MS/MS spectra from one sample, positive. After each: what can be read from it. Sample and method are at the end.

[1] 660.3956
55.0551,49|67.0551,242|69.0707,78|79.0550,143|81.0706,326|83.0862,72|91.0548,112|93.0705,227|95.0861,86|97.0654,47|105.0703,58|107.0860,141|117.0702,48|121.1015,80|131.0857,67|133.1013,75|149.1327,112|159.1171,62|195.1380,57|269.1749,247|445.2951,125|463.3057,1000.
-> Ion C33H58NO12+, likely [M+NH4]+ of C33H54O12; structure open. (p = 0.81). Energy setting: 27.5.
Peak formulas, by exact mass: m/z 55.0551 C4H7+ | m/z 67.0551 C5H7+ | m/z 69.0707 C5H9+ | m/z 79.0550 C6H7+ | m/z 81.0706 C6H9+ | m/z 83.0862 C6H11+ | m/z 91.0548 C7H7+ | m/z 93.0705 C7H9+ | m/z 95.0861 C7H11+ | m/z 97.0654 C6H9O+ | m/z 105.0703 C8H9+ | m/z 107.0860 C8H11+ | m/z 117.0702 C9H9+ | m/z 121.1015 C9H13+ | m/z 131.0857 C10H11+ | m/z 133.1013 C10H13+ | m/z 149.1327 C11H17+ | m/z 159.1171 C12H15+ | m/z 195.1380 C12H19O2+ | m/z 269.1749 C15H25O4+ | m/z 463.3057 C27H43O6+ (C6H15NO6 lost)

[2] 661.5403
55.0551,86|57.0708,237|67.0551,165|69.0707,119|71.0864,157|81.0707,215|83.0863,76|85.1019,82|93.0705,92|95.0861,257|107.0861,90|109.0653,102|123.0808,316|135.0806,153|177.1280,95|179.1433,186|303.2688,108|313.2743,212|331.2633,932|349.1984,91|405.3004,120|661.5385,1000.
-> Ranked ion formulas (unconfirmed): C41H73O6+, score 0.80. Top candidate: [M+H]+ of C41H72O6. Under C41H73O6+: main product ions: 405.3004 C25H41O4+, 331.2633 C22H35O2+, 313.2743 C19H37O3+, 303.2688 C21H35O+, 179.1433 C12H19O+, 177.1280 C12H17O+, 135.0806 C9H11O+, 123.0808 C8H11O+, 109.0653 C7H9O+, 107.0861 C8H11+, 95.0861 C7H11+, 93.0705 C7H9+, 85.1019 C6H13+, 83.0863 C6H11+, 81.0707 C6H9+, 71.0864 C5H11+, 69.0707 C5H9+, 67.0551 C5H7+, 57.0708 C4H9+, 55.0551 C4H7+. Energy setting: 27.5.

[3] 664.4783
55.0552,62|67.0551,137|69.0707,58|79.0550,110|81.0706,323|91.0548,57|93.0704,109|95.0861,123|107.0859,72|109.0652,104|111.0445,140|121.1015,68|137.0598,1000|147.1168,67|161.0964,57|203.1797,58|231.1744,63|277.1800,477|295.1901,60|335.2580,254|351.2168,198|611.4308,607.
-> Ion C38H66NO8+, likely [M+NH4]+ of C38H62O8; structure open. (p = 0.88). Energy setting: 27.5.
Peak formulas, by exact mass: m/z 55.0552 C4H7+ | m/z 67.0551 C5H7+ | m/z 69.0707 C5H9+ | m/z 79.0550 C6H7+ | m/z 81.0706 C6H9+ | m/z 91.0548 C7H7+ | m/z 93.0704 C7H9+ | m/z 95.0861 C7H11+ | m/z 107.0859 C8H11+ | m/z 109.0652 C7H9O+ | m/z 111.0445 C6H7O2+ | m/z 121.1015 C9H13+ | m/z 137.0598 C8H9O2+ | m/z 147.1168 C11H15+ | m/z 161.0964 C11H13O+ | m/z 203.1797 C15H23+ | m/z 231.1744 C16H23O+ | m/z 277.1800 C17H25O3+ | m/z 351.2168 C20H31O5+ | m/z 611.4308 C38H59O6+ (2 H2O + NH3 lost)

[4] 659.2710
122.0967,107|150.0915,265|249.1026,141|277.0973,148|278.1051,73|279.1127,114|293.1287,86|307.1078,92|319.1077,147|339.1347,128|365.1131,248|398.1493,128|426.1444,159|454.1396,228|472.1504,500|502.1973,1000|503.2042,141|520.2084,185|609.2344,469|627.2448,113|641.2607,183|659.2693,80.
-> Small ions: 150.0915 C9H12NO+, 122.0967 C8H12N+. Energy setting: 27.5.

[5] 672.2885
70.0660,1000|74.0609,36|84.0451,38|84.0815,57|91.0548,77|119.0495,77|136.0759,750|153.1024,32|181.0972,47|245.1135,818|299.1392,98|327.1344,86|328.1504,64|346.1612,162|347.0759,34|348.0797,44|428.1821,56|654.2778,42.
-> Ion C32H42N5O11+, likely [M+H]+ of C32H41N5O11; structure open. (p = 0.82). Energy setting: 27.5.
Peak formulas, by exact mass: m/z 70.0660 C4H8N+ | m/z 84.0815 C5H10N+ | m/z 91.0548 C7H7+ | m/z 119.0495 C8H7O+ | m/z 136.0759 C8H10NO+ | m/z 181.0972 C9H13N2O2+ | m/z 245.1135 C10H17N2O5+ | m/z 299.1392 C17H19N2O3+ | m/z 327.1344 C18H19N2O4+ | m/z 328.1504 C14H22N3O6+ | m/z 348.0797 C10H14N5O9+ | m/z 428.1821 C22H26N3O6+ | m/z 654.2778 C32H40N5O10+ (H2O lost)

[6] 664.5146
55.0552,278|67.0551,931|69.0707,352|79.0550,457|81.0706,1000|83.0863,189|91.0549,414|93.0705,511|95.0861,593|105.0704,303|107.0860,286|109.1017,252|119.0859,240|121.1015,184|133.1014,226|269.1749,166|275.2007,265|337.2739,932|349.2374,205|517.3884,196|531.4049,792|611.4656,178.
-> Ion formula probably C39H70NO7+. Energy setting: 27.5.
Peak formulas, by exact mass: m/z 55.0552 C4H7+ | m/z 67.0551 C5H7+ | m/z 69.0707 C5H9+ | m/z 79.0550 C6H7+ | m/z 81.0706 C6H9+ | m/z 83.0863 C6H11+ | m/z 91.0549 C7H7+ | m/z 93.0705 C7H9+ | m/z 95.0861 C7H11+ | m/z 105.0704 C8H9+ | m/z 107.0860 C8H11+ | m/z 109.1017 C8H13+ | m/z 119.0859 C9H11+ | m/z 121.1015 C9H13+ | m/z 133.1014 C10H13+ | m/z 269.1749 C15H25O4+ | m/z 275.2007 C18H27O2+ | m/z 337.2739 C21H37O3+ | m/z 349.2374 C21H33O4+ | m/z 531.4049 C33H55O5+ (C6H15NO2 lost)

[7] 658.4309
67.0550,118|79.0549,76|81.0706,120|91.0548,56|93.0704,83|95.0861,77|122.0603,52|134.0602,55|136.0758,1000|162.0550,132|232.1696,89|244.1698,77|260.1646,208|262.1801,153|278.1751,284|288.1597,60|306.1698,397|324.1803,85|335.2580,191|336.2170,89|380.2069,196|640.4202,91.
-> Small ions: 136.0758 C8H10NO+, 122.0603 C7H8NO+, 95.0861 C7H11+, 93.0704 C7H9+, 91.0548 C7H7+, 81.0706 C6H9+, 79.0549 C6H7+. Energy setting: 27.5.

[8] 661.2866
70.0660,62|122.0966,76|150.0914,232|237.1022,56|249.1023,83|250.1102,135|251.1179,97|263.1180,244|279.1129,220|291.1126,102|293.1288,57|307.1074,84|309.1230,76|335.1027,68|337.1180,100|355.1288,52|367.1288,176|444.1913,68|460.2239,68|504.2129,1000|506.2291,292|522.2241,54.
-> Small ions: 150.0914 C9H12NO+, 122.0966 C8H12N+. Energy setting: 27.5.

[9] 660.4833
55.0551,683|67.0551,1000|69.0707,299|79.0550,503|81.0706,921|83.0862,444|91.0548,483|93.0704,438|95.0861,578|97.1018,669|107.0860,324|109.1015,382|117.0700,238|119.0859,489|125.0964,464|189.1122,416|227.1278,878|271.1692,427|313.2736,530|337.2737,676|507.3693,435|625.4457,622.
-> Ion formula probably C39H66NO7+. (p = 0.61). Energy setting: 27.5.
Peak formulas, by exact mass: m/z 55.0551 C4H7+ | m/z 67.0551 C5H7+ | m/z 69.0707 C5H9+ | m/z 79.0550 C6H7+ | m/z 81.0706 C6H9+ | m/z 83.0862 C6H11+ | m/z 91.0548 C7H7+ | m/z 93.0704 C7H9+ | m/z 95.0861 C7H11+ | m/z 97.1018 C7H13+ | m/z 107.0860 C8H11+ | m/z 109.1015 C8H13+ | m/z 117.0700 C9H9+ | m/z 119.0859 C9H11+ | m/z 125.0964 C8H13O+ | m/z 189.1122 C9H17O4+ | m/z 227.1278 C12H19O4+ | m/z 271.1692 C18H23O2+ | m/z 507.3693 C30H51O6+ (C9H15NO lost)

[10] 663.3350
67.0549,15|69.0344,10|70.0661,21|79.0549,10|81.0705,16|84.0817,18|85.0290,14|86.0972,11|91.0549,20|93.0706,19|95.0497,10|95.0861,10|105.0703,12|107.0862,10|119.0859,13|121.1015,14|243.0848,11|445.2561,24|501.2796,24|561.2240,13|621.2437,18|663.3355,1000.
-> Small ions: 121.1015 C9H13+, 119.0859 C9H11+, 107.0862 C8H11+, 105.0703 C8H9+, 95.0861 C7H11+, 95.0497 C6H7O+, 93.0706 C7H9+, 91.0549 C7H7+, 86.0972 C5H12N+, 85.0290 C4H5O2+, 81.0705 C6H9+, 79.0549 C6H7+, 67.0549 C5H7+. Energy setting: 27.5.

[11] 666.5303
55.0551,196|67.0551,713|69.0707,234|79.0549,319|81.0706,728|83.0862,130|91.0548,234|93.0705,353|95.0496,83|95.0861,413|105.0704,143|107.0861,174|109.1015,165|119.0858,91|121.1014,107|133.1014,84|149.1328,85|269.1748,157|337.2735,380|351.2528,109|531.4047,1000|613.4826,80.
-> Small ions: 149.1328 C11H17+, 133.1014 C10H13+, 121.1014 C9H13+, 119.0858 C9H11+, 109.1015 C8H13+, 107.0861 C8H11+, 105.0704 C8H9+, 95.0861 C7H11+, 95.0496 C6H7O+, 93.0705 C7H9+, 91.0548 C7H7+, 83.0862 C6H11+, 81.0706 C6H9+, 79.0549 C6H7+. Energy setting: 27.5.

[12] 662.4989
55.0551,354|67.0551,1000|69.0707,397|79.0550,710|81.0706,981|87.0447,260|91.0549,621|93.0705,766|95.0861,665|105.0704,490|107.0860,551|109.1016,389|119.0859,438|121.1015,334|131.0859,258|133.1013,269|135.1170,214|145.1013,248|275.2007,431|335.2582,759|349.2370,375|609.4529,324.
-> Ion formula probably C39H68NO7+. (p = 0.59). Energy setting: 27.5.
Peak formulas, by exact mass: m/z 55.0551 C4H7+ | m/z 67.0551 C5H7+ | m/z 69.0707 C5H9+ | m/z 79.0550 C6H7+ | m/z 81.0706 C6H9+ | m/z 87.0447 C4H7O2+ | m/z 91.0549 C7H7+ | m/z 93.0705 C7H9+ | m/z 95.0861 C7H11+ | m/z 105.0704 C8H9+ | m/z 107.0860 C8H11+ | m/z 109.1016 C8H13+ | m/z 119.0859 C9H11+ | m/z 121.1015 C9H13+ | m/z 131.0859 C10H11+ | m/z 133.1013 C10H13+ | m/z 135.1170 C10H15+ | m/z 145.1013 C11H13+ | m/z 275.2007 C18H27O2+ | m/z 335.2582 C21H35O3+ | m/z 609.4529 C39H61O5+ (2 H2O + NH3 lost)

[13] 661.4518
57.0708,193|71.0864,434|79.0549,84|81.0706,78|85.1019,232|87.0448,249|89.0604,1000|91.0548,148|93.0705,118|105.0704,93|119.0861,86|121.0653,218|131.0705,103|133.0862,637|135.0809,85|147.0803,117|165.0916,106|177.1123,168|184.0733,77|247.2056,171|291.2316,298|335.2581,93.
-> [M+H]+ of C35H64O11; a weak lead is CCCCCCCCCc1ccc(OCCOCCOCCOCCOCCOCCOCCOCCOCCOCCO)cc1 or something close to it. (p = 0.52). Energy setting: 27.5.
Chance of each structure for C35H64O11 [M+H]+: CCCCCCCCCc1ccc(OCCOCCOCCOCCOCCOCCOCCOCCOCCOCCO)cc1 (41%) | CCCCCCCCCc1ccccc1OCCOCCOCCOCCOCCOCCOCCOCCOCCOCCO (4%) | other (55%)
Peak formulas, by exact mass: m/z 57.0708 C4H9+ | m/z 71.0864 C5H11+ | m/z 79.0549 C6H7+ | m/z 81.0706 C6H9+ | m/z 85.1019 C6H13+ | m/z 87.0448 C4H7O2+ | m/z 89.0604 C4H9O2+ | m/z 91.0548 C7H7+ | m/z 93.0705 C7H9+ | m/z 105.0704 C8H9+ | m/z 119.0861 C9H11+ | m/z 121.0653 C8H9O+ | m/z 131.0705 C6H11O3+ | m/z 133.0862 C6H13O3+ | m/z 135.0809 C9H11O+ | m/z 147.0803 C10H11O+ | m/z 165.0916 C10H13O2+ | m/z 177.1123 C8H17O4+ | m/z 247.2056 C17H27O+ | m/z 335.2581 C21H35O3+

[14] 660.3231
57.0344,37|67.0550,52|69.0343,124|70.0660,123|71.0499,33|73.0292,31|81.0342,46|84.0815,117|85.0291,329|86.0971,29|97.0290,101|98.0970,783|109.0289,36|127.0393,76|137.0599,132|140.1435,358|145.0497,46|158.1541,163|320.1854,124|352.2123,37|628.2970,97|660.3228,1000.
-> Ion formula probably C31H50NO14+. (p = 0.59). Energy setting: 27.5.
Peak formulas, by exact mass: m/z 57.0344 C3H5O+ | m/z 67.0550 C5H7+ | m/z 69.0343 C4H5O+ | m/z 70.0660 C4H8N+ | m/z 71.0499 C4H7O+ | m/z 81.0342 C5H5O+ | m/z 84.0815 C5H10N+ | m/z 85.0291 C4H5O2+ | m/z 97.0290 C5H5O2+ | m/z 98.0970 C6H12N+ | m/z 109.0289 C6H5O2+ | m/z 127.0393 C6H7O3+ | m/z 137.0599 C8H9O2+ | m/z 140.1435 C9H18N+ | m/z 145.0497 C6H9O4+ | m/z 158.1541 C9H20NO+ | m/z 352.2123 C19H30NO5+ | m/z 628.2970 C30H46NO13+ (CH4O lost) | m/z 660.3228 C31H50NO14+ precursor

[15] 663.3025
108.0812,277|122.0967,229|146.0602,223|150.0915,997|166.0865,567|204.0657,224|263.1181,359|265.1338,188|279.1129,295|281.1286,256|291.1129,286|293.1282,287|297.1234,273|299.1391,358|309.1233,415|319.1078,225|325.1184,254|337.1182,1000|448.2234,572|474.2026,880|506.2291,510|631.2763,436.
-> Ion C35H43N4O9+, likely [M+H]+ of C35H42N4O9; structure open. (p = 0.96). Energy setting: 27.5.
Chance of each structure for C35H42N4O9 [M+H]+: CCc1c(Cc2[nH]c3c(c2C)C(=O)C(C(=O)OC)C3c2[nH]c(CC3NC(=O)C(C(O)CO)=C3C)c(C)c2CCC(=O)O)[nH]c(C=O)c1C (in silico) (6%) | COC(=O)C1C(=O)c2c([nH]c(Cc3[nH]c(C=O)c(C)c3CCO)c2C)C1c1[nH]c(CC2NC(=O)C(CCO)=C2C)c(C)c1CCC(=O)O (in silico) (5%) | CC(=O)CCc1c(C2c3[nH]c(Cc4[nH]c(C=O)c(C)c4CCO)c(C)c3C(=O)C2C(=O)O)[nH]c(CC2NC(=O)C(C(O)CO)=C2C)c1C (3%) | other (86%)
Peak formulas, by exact mass: m/z 108.0812 C7H10N+ | m/z 122.0967 C8H12N+ | m/z 146.0602 C9H8NO+ | m/z 150.0915 C9H12NO+ | m/z 166.0865 C9H12NO2+ | m/z 204.0657 C11H10NO3+ | m/z 263.1181 C17H15N2O+ | m/z 265.1338 C17H17N2O+ | m/z 279.1129 C17H15N2O2+ | m/z 281.1286 C17H17N2O2+ | m/z 291.1129 C18H15N2O2+ | m/z 297.1234 C17H17N2O3+ | m/z 299.1391 C17H19N2O3+ | m/z 319.1078 C19H15N2O3+ | m/z 325.1184 C18H17N2O4+ | m/z 448.2234 C26H30N3O4+ | m/z 474.2026 C27H28N3O5+ (C8H15NO4 lost) | m/z 506.2291 C28H32N3O6+ (C7H11NO3 lost) | m/z 631.2763 C34H39N4O8+ (CH4O lost)

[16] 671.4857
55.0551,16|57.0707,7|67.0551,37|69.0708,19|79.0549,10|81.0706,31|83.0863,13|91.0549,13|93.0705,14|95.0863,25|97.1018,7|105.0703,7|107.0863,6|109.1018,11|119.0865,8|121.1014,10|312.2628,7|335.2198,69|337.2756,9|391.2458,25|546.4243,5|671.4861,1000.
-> Ion formula probably C39H68NaO7+. Energy setting: 27.5.
Peak formulas, by exact mass: m/z 55.0551 C4H7+ | m/z 57.0707 C4H9+ | m/z 67.0551 C5H7+ | m/z 69.0708 C5H9+ | m/z 79.0549 C6H7+ | m/z 81.0706 C6H9+ | m/z 83.0863 C6H11+ | m/z 91.0549 C7H7+ | m/z 93.0705 C7H9+ | m/z 95.0863 C7H11+ | m/z 97.1018 C7H13+ | m/z 105.0703 C8H9+ | m/z 107.0863 C8H11+ | m/z 109.1018 C8H13+ | m/z 119.0865 C9H11+ | m/z 121.1014 C9H13+ | m/z 335.2198 C18H32NaO4+ | m/z 337.2756 C21H37O3+ | m/z 391.2458 C21H36NaO5+ | m/z 671.4861 C39H68NaO7+ precursor

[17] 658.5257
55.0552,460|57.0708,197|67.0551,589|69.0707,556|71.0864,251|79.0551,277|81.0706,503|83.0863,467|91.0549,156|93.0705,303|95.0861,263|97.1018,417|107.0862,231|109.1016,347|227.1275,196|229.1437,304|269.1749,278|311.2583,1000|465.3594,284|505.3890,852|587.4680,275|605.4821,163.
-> Ion C37H72NO8+, likely [M+NH4]+ of C37H68O8; structure open. (p = 0.97). Energy setting: 27.5.
Chance of each structure for C37H68O8 [M+NH4]+: 6,12,26,32-tetrahydroxyheptatriacontane-8,14,24,30-tetrone, CCCCCC(O)CC(=O)CCCC(O)CC(=O)CCCCCCCCCC(=O)CC(O)CCCC(=O)CC(O)CCCCC (5%) | 6,14,24,32-tetrahydroxyheptatriacontane-8,16,22,30-tetrone, CCCCCC(O)CC(=O)CCCCCC(O)CC(=O)CCCCCC(=O)CC(O)CCCCCC(=O)CC(O)CCCCC (5%) | other (90%)
Peak formulas, by exact mass: m/z 55.0552 C4H7+ | m/z 57.0708 C4H9+ | m/z 67.0551 C5H7+ | m/z 69.0707 C5H9+ | m/z 71.0864 C5H11+ | m/z 79.0551 C6H7+ | m/z 81.0706 C6H9+ | m/z 83.0863 C6H11+ | m/z 91.0549 C7H7+ | m/z 93.0705 C7H9+ | m/z 95.0861 C7H11+ | m/z 97.1018 C7H13+ | m/z 107.0862 C8H11+ | m/z 109.1016 C8H13+ | m/z 227.1275 C12H19O4+ | m/z 229.1437 C12H21O4+ | m/z 269.1749 C15H25O4+ | m/z 311.2583 C19H35O3+ | m/z 587.4680 C37H63O5+ (H9NO3 lost)

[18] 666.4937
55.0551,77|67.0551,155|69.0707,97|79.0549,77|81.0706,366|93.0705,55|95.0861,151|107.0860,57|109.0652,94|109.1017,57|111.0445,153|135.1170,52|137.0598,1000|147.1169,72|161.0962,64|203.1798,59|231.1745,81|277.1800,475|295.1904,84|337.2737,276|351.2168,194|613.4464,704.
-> Ion C38H68NO8+, likely [M+NH4]+ of C38H64O8; structure open. (p = 0.87). Energy setting: 27.5.
Peak formulas, by exact mass: m/z 55.0551 C4H7+ | m/z 67.0551 C5H7+ | m/z 69.0707 C5H9+ | m/z 79.0549 C6H7+ | m/z 81.0706 C6H9+ | m/z 93.0705 C7H9+ | m/z 95.0861 C7H11+ | m/z 107.0860 C8H11+ | m/z 109.0652 C7H9O+ | m/z 109.1017 C8H13+ | m/z 111.0445 C6H7O2+ | m/z 135.1170 C10H15+ | m/z 137.0598 C8H9O2+ | m/z 147.1169 C11H15+ | m/z 161.0962 C11H13O+ | m/z 203.1798 C15H23+ | m/z 231.1745 C16H23O+ | m/z 277.1800 C17H25O3+ | m/z 295.1904 C17H27O4+ | m/z 351.2168 C20H31O5+ | m/z 613.4464 C38H61O6+ (2 H2O + NH3 lost)

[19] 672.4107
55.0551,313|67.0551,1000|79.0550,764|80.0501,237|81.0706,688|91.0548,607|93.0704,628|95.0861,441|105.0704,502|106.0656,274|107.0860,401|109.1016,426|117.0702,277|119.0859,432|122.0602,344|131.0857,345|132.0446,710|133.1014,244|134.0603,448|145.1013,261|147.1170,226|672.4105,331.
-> Ion formula probably C38H58NO9+. (p = 0.59). Energy setting: 27.5.
Peak formulas, by exact mass: m/z 55.0551 C4H7+ | m/z 67.0551 C5H7+ | m/z 79.0550 C6H7+ | m/z 80.0501 C5H6N+ | m/z 81.0706 C6H9+ | m/z 91.0548 C7H7+ | m/z 93.0704 C7H9+ | m/z 95.0861 C7H11+ | m/z 105.0704 C8H9+ | m/z 106.0656 C7H8N+ | m/z 107.0860 C8H11+ | m/z 109.1016 C8H13+ | m/z 117.0702 C9H9+ | m/z 119.0859 C9H11+ | m/z 122.0602 C7H8NO+ | m/z 131.0857 C10H11+ | m/z 132.0446 C8H6NO+ | m/z 133.1014 C10H13+ | m/z 134.0603 C8H8NO+ | m/z 145.1013 C11H13+ | m/z 147.1170 C11H15+ | m/z 672.4105 C38H58NO9+ precursor

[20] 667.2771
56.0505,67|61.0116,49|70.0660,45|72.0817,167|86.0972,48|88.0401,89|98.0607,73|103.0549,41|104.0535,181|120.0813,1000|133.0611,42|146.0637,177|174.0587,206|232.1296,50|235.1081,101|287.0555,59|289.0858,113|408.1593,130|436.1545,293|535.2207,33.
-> Small ions: 120.0813 C8H10N+, 98.0607 C5H8NO+, 88.0401 C3H6NO2+. Energy setting: 27.5.

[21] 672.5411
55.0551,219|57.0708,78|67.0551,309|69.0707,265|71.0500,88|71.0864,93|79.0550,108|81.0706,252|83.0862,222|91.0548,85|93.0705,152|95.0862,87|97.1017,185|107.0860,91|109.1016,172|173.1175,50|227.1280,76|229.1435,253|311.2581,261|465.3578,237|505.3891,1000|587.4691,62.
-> Ion formula probably C38H74NO8+. The call may need more than this one scan. (p = 0.53). Energy setting: 27.5.
Peak formulas, by exact mass: m/z 55.0551 C4H7+ | m/z 57.0708 C4H9+ | m/z 67.0551 C5H7+ | m/z 69.0707 C5H9+ | m/z 71.0500 C4H7O+ | m/z 71.0864 C5H11+ | m/z 79.0550 C6H7+ | m/z 81.0706 C6H9+ | m/z 83.0862 C6H11+ | m/z 91.0548 C7H7+ | m/z 93.0705 C7H9+ | m/z 95.0862 C7H11+ | m/z 97.1017 C7H13+ | m/z 107.0860 C8H11+ | m/z 109.1016 C8H13+ | m/z 173.1175 C9H17O3+ | m/z 227.1280 C12H19O4+ | m/z 229.1435 C12H21O4+ | m/z 311.2581 C19H35O3+ | m/z 587.4691 C37H63O5+ (CH11NO3 lost)

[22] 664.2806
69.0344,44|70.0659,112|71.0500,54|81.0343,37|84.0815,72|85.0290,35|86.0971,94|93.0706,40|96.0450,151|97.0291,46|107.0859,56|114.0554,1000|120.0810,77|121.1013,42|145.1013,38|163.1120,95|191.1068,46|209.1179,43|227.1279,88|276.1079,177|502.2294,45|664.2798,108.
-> Ranked ion formulas (unconfirmed): C29H46NO16+, score 0.79. Under C29H46NO16+: fragment formulas: 502.2294 C23H36NO11+, 276.1079 C11H18NO7+, 227.1279 C12H19O4+, 209.1179 C12H17O3+, 191.1068 C12H15O2+, 163.1120 C11H15O+, 121.1013 C9H13+, 107.0859 C8H11+, 97.0291 C5H5O2+, 93.0706 C7H9+, 71.0500 C4H7O+, 69.0344 C4H5O+. Energy setting: 27.5.

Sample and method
Species named by the depositors: Sedum alfredii
Instrument: Q Exactive
Dataset: Reference metabolome of Sedum alfredii, several tissues, redundant spectra removed
